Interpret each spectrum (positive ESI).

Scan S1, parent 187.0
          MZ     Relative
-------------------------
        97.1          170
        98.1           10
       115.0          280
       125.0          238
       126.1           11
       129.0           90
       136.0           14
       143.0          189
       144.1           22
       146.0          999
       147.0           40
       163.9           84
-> Likely inorganic or metal-containing ion. A better scan would help confirm this. Retention time: 181 s. CE 35.

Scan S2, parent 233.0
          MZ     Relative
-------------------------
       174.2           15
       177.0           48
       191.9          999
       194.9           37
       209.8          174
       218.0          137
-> Likely inorganic or metal-containing ion. Retention time: 182 s. CE 35.

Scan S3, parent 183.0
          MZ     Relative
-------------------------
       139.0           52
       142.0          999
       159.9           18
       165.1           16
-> Likely inorganic or metal-containing ion. Retention time: 182 s. CE 35.

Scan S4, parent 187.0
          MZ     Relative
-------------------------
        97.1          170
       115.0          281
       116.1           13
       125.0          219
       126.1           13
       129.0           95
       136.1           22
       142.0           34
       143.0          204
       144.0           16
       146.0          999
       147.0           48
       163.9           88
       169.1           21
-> Likely inorganic or metal-containing ion. A better scan would help confirm this. Retention time: 183 s. CE 35.

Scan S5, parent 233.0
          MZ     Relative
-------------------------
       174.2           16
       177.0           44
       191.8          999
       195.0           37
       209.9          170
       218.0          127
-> Likely inorganic or metal-containing ion. A better scan would help confirm this. Retention time: 184 s. CE 35.

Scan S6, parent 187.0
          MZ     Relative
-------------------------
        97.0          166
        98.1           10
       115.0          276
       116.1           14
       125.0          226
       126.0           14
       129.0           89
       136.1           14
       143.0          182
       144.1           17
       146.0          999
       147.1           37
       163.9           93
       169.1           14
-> Likely inorganic or metal-containing ion. A better scan would help confirm this. Retention time: 186 s. CE 35.

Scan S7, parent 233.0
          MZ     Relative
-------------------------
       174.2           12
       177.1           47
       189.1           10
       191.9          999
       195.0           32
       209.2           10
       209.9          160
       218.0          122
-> Likely inorganic or metal-containing ion. Retention time: 187 s. CE 35.

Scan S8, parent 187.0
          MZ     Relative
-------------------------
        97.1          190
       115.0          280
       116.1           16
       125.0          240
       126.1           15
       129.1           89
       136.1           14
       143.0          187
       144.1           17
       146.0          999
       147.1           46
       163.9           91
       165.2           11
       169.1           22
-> Likely inorganic or metal-containing ion. A better scan would help confirm this. Retention time: 188 s. CE 35.

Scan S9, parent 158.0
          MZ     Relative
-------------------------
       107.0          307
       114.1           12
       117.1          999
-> Likely inorganic or metal-containing ion. A better scan would help confirm this. Retention time: 189 s. CE 35.

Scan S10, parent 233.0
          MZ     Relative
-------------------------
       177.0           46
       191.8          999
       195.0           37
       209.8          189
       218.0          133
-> Likely inorganic or metal-containing ion. A better scan would help confirm this. Retention time: 189 s. CE 35.

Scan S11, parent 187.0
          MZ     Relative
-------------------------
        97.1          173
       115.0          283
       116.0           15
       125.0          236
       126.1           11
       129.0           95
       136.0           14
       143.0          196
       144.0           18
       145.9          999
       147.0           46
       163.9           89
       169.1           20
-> Likely inorganic or metal-containing ion. A better scan would help confirm this. Retention time: 191 s. CE 35.

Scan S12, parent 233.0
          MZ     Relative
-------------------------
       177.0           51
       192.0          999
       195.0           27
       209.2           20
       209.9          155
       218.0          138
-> Likely inorganic or metal-containing ion. A better scan would help confirm this. Retention time: 192 s. CE 35.

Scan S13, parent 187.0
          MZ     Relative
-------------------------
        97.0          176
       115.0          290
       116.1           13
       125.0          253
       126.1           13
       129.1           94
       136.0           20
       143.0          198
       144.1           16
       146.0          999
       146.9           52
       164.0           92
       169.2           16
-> Likely inorganic or metal-containing ion. A better scan would help confirm this. Retention time: 193 s. CE 35.

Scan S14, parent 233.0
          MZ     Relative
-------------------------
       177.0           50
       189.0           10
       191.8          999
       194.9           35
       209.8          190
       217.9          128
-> Likely inorganic or metal-containing ion. A better scan would help confirm this. Retention time: 194 s. CE 35.

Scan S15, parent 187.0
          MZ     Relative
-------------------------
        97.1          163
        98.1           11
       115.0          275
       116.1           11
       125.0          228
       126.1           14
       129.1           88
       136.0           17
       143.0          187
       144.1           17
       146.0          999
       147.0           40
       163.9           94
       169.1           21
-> Likely inorganic or metal-containing ion. A better scan would help confirm this. Retention time: 196 s. CE 35.

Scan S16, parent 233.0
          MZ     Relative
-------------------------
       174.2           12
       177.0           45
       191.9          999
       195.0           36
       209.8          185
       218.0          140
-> Likely inorganic or metal-containing ion. Retention time: 196 s. CE 35.

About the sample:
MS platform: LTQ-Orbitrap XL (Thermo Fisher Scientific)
Sample metadata: blank or medium control
Title: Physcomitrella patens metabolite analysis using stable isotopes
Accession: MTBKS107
